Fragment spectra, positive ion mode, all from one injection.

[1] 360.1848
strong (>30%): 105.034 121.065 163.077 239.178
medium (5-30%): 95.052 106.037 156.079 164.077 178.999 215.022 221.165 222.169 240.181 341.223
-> Tentative composition C20H26NO5+. This ion alone may not settle the call. Observed at 3.8 min.
Peaks:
- 105.034 = C7H5O+
- 121.065 = C8H9O+
- 163.077 = C10H11O2+

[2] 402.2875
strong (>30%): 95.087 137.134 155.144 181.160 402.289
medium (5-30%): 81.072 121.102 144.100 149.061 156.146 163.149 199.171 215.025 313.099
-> Ion formula C21H40NO6+; adduct and structure open. This scan alone may not settle the call. Observed at 4.6 min.
Peaks:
- 81.072 = C6H9+
- 95.087 = C7H11+
- 121.102 = C9H13+
- 137.134 = C10H17+
- 149.061 = C9H9O2+
- 155.144 = C10H19O+
- 163.149 = C12H19+
- 181.160 = C12H21O+
- 199.171 = C12H23O2+
- 402.289 = precursor

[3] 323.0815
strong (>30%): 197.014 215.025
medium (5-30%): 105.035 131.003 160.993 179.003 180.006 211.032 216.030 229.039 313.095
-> Reads as metal adduct ion. Observed at 4.6 min.

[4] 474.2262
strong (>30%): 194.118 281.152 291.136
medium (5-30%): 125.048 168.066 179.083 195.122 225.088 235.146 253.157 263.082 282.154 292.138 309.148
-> Formula candidates: C24H32N3O7+ (score 0.26, explains 94%). Observed at 4.8 min.

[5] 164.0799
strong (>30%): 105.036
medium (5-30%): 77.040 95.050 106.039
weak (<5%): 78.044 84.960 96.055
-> Ion formula C10H11O2+; adduct and structure open. What was isolated is the M+1 isotope of that ion. Observed at 4.5 min.

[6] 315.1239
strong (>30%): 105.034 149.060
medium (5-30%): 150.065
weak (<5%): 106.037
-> Tentatively Diethylene glycol dibenzoate, O=C(OCCOCCOC(=O)c1ccccc1)c1ccccc1 (C18H18O5, [M+H]+). Observed at 4.3 min.
Peaks:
- 105.034 = C7H5O+
- 149.060 = C9H9O2+
Structure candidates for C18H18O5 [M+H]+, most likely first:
- Diethylene glycol dibenzoate, O=C(OCCOCCOC(=O)c1ccccc1)c1ccccc1: 0.56
- something else: 0.44

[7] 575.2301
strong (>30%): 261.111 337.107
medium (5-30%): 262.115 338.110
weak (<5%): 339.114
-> Tentative composition C31H36NaO9+. Observed at 4.6 min.

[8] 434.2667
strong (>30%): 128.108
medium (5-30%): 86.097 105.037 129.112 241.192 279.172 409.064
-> Likely formula C23H35N3O5 ([M+H]+, ion C23H36N3O5+). This scan alone may not settle the call. Observed at 4.3 min.
Peaks:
- 86.097 = C5H12N+
- 128.108 = C7H14NO+
- 241.192 = C13H25N2O2+
- 279.172 = C15H23N2O3+

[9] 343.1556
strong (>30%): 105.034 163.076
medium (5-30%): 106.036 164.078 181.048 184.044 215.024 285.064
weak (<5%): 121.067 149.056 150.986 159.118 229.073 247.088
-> [M+H]+ of C20H22O5; a weak lead is Di(propylene glycol) dibenzoate, CC(COCC(C)OC(=O)c1ccccc1)OC(=O)c1ccccc1 or something close to it. This scan alone may not settle the call. Observed at 3.8 min.
Peaks:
- 105.034 = C7H5O+
- 121.067 = C8H9O+
- 163.076 = C10H11O2+
Structure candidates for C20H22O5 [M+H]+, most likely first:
- Di(propylene glycol) dibenzoate, CC(COCC(C)OC(=O)c1ccccc1)OC(=O)c1ccccc1: 0.40
- 2-(2-benzoyloxypropoxy)propyl benzoate, CC(COC(=O)c1ccccc1)OCC(C)OC(=O)c1ccccc1: 0.11
- 3-(3-benzoyloxypropoxy)propyl benzoate, O=C(OCCCOCCCOC(=O)c1ccccc1)c1ccccc1: 0.11
- 3-(2-benzoyloxypropoxy)propyl benzoate, CC(COCCCOC(=O)c1ccccc1)OC(=O)c1ccccc1: 0.04
- something else: 0.34

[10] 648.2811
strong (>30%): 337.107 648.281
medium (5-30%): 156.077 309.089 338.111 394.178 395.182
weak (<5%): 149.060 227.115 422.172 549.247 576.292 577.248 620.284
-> Formula candidates: C29H47NO13P+ (score 0.12, explains 100%). Observed at 4.2 min.

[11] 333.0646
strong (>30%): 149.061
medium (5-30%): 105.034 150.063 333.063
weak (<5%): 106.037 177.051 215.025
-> [M+Na]+ of C12H14N4O4S, probably Sulfadimethoxine, COc1cc(NS(=O)(=O)c2ccc(N)cc2)nc(OC)n1. Likely class: Benzene and substituted derivatives. This ion alone may not settle the call. Observed at 3.9 min.
Peaks:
- 105.034 = C7H5O+
- 149.061 = C9H9O2+
- 333.063 = precursor

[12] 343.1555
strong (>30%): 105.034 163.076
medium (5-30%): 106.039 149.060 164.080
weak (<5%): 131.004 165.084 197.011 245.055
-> Tentatively Di(propylene glycol) dibenzoate, CC(COCC(C)OC(=O)c1ccccc1)OC(=O)c1ccccc1 (C20H22O5, [M+H]+). Likely class: Benzene and substituted derivatives. Observed at 4.9 min.
Peaks:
- 105.034 = C7H5O+
- 149.060 = C9H9O2+
- 163.076 = C10H11O2+
Structure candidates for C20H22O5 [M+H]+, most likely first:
- Di(propylene glycol) dibenzoate, CC(COCC(C)OC(=O)c1ccccc1)OC(=O)c1ccccc1: 0.60
- 2-(2-benzoyloxypropoxy)propyl benzoate, CC(COC(=O)c1ccccc1)OCC(C)OC(=O)c1ccccc1: 0.11
- 3-(3-benzoyloxypropoxy)propyl benzoate, O=C(OCCCOCCCOC(=O)c1ccccc1)c1ccccc1: 0.10
- 2-(1-benzoyloxypropan-2-yloxy)propyl benzoate, CC(COC(=O)c1ccccc1)OC(C)COC(=O)c1ccccc1: 0.09
- something else: 0.10

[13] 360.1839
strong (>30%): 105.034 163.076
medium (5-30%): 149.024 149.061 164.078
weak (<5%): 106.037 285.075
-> Tentatively Di(propylene glycol) dibenzoate, CC(COCC(C)OC(=O)c1ccccc1)OC(=O)c1ccccc1 (C20H22O5, [M+NH4]+). Likely class: Benzene and substituted derivatives. Observed at 4.4 min.
Peaks:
- 105.034 = C7H5O+
- 149.024 = C8H5O3+
- 149.061 = C9H9O2+
- 163.076 = C10H11O2+
Structure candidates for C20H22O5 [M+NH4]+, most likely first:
- Di(propylene glycol) dibenzoate, CC(COCC(C)OC(=O)c1ccccc1)OC(=O)c1ccccc1: 0.63
- 2-(2-benzoyloxypropoxy)propyl benzoate, CC(COC(=O)c1ccccc1)OCC(C)OC(=O)c1ccccc1: 0.14
- 2-(1-benzoyloxypropan-2-yloxy)propyl benzoate, CC(COC(=O)c1ccccc1)OC(C)COC(=O)c1ccccc1: 0.06
- 3-(3-benzoyloxypropoxy)propyl benzoate, O=C(OCCCOCCCOC(=O)c1ccccc1)c1ccccc1: 0.04
- something else: 0.13

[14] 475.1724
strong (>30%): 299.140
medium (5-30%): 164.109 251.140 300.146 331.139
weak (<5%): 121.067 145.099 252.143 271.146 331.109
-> Neutral losses: C6H8O6 to 299.140. Observed at 3.9 min.

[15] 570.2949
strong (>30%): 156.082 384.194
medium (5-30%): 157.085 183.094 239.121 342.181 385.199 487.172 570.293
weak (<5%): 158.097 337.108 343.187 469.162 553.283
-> Tentative composition C29H40N5O7+. Likely class: Carboxylic acids and derivatives. Observed at 4.1 min.
Peaks:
- 156.082 = C11H10N+
- 158.097 = C11H12N+
- 183.094 = C12H11N2+
- 239.121 = C15H15N2O+
- 570.293 = precursor

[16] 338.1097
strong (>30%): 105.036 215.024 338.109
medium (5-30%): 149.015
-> Tentative composition C18H18NaO5+. What was isolated is the M+1 isotope of that ion. Observed at 4.2 min.

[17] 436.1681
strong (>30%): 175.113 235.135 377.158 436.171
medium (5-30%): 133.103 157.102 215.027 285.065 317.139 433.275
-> Fragments with one fitting formula: 157.102 C12H13+. Formula candidates: C27H22N3O3+ (score 0.13, explains 92%). Observed at 4.8 min.

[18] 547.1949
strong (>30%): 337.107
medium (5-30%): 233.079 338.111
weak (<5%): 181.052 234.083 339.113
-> Formula candidates: C26H31N2O11+ (score 0.09, explains 100%). Observed at 3.8 min.

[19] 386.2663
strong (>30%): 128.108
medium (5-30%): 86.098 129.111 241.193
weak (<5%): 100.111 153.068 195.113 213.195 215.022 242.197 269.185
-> Likely formula C19H35N3O5 ([M+H]+, ion C19H36N3O5+). Observed at 4.3 min.
Peaks:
- 86.098 = C5H12N+
- 128.108 = C7H14NO+
- 241.193 = C13H25N2O2+

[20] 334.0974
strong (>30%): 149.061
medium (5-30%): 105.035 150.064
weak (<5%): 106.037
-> No confident match or formula. Observed at 4.2 min.

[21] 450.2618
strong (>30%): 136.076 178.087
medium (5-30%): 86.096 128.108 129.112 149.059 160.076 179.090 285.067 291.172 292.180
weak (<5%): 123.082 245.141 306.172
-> Likely formula C23H35N3O6 ([M+H]+, ion C23H36N3O6+). Observed at 4.2 min.
Peaks:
- 86.096 = C5H12N+
- 123.082 = C8H11O+
- 128.108 = C7H14NO+
- 136.076 = C8H10NO+
- 149.059 = C9H9O2+
- 160.076 = C10H10NO+
- 178.087 = C10H12NO2+
- 245.141 = C12H21O5+
- 291.172 = C16H23N2O3+
- 306.172 = C17H24NO4+

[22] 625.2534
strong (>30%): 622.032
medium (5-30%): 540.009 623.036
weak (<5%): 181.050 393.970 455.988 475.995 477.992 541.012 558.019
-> Tentative composition C30H41O14+. This scan alone may not settle the call. Much of the strong signal is not assigned to this ion. Observed at 3.8 min.

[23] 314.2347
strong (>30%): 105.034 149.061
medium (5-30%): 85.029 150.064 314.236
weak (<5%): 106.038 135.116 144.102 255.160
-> Tentative composition C17H32NO4+. This scan alone may not settle the call. Observed at 4.7 min.
Peaks:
- 85.029 = C4H5O2+
- 105.034 = C7H5O+
- 149.061 = C9H9O2+
- 314.236 = precursor

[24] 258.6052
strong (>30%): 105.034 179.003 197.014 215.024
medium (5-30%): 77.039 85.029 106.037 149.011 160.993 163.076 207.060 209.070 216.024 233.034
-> No annotation. Observed at 4.6 min.

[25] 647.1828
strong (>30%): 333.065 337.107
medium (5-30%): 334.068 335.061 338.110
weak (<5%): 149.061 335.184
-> Formula candidates: C27H35O18+ (score 0.35, explains 96%). Observed at 3.9 min.

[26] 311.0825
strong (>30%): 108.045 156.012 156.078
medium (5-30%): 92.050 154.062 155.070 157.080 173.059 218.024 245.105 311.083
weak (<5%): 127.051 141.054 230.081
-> [M+H]+ of C12H14N4O4S, probably Sulfadimethoxine, COc1cc(NS(=O)(=O)c2ccc(N)cc2)nc(OC)n1. Likely class: Benzene and substituted derivatives. Observed at 3.9 min.
Peaks:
- 92.050 = C6H6N+ (*c1ccc(N)cc1)
- 108.045 = C6H6NO+
- 154.062 = C6H8N3O2+ (*Nc1cc(OC)nc(OC)n1)
- 156.012 = C6H6NO2S+ (*S(=O)(=O)c1ccc(N)cc1)
- 156.078 = C6H10N3O2+ (*Nc1cc(OC)nc(OC)n1)
- 218.024 = C6H8N3O4S+ (*S(=O)(=O)Nc1cc(OC)nc(OC)n1)
- 245.105 = C12H13N4O2+ loss of H2O2S
- 311.083 = precursor
Structure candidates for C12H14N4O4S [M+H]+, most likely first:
- Sulfadimethoxine, COc1cc(NS(=O)(=O)c2ccc(N)cc2)nc(OC)n1: 0.79
- sulphamoprine, COc1cc(OC)nc(NS(=O)(=O)c2ccc(N)cc2)n1: 0.09
- Sulfadoxine, COc1ncnc(NS(=O)(=O)c2ccc(N)cc2)c1OC: 0.05
- something else: 0.07

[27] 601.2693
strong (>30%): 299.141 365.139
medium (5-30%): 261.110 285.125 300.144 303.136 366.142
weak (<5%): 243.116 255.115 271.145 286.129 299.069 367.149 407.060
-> Likely formula C33H36N4O7 ([M+H]+, ion C33H37N4O7+). Likely class: Tetrapyrroles and derivatives. Observed at 4.5 min.
Peaks:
- 407.060 = C19H11N4O7+
Structure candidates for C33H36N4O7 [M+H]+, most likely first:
- C=CC1=C(C)C(=Cc2[nH]c(Cc3[nH]c(C=C4NC(=O)C(C)=C4C=C)c(C)c3CCC(=O)O)c(CCC(=O)O)c2C)[NH+]([O-])C1=O: 0.10
- C=CC1=C(C)C(=Cc2[nH]c(Cc3[nH]c(C=C4NC(=O)C(C)=C4C4CO4)c(C)c3CCC(=O)O)c(CCC(=O)O)c2C)NC1=O (in silico): 0.07
- C=CC1=C(C)C(=O)NC1=Cc1[nH]c(Cc2[nH]c(C=C3NC(=O)C(C4CO4)=C3C)c(C)c2CCC(=O)O)c(CCC(=O)O)c1C (in silico): 0.03
- something else: 0.80

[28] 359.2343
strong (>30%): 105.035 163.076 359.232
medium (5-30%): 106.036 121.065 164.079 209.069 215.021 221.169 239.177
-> Ion formula C21H31N2O3+; adduct and structure open. This scan alone may not settle the call. Observed at 3.8 min.
Peaks:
- 105.035 = C7H5O+
- 121.065 = C8H9O+
- 163.076 = C10H11O2+
- 239.177 = C13H23N2O2+
- 359.232 = precursor

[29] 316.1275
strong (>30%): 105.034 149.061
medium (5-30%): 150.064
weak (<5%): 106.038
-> [M+H]+ of C18H18O5, probably Diethylene glycol dibenzoate, O=C(OCCOCCOC(=O)c1ccccc1)c1ccccc1. What was isolated is the M+1 isotope of that ion. Observed at 3.9 min.

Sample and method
Sample origin: Homo sapiens
Instrument: maXis
Preparation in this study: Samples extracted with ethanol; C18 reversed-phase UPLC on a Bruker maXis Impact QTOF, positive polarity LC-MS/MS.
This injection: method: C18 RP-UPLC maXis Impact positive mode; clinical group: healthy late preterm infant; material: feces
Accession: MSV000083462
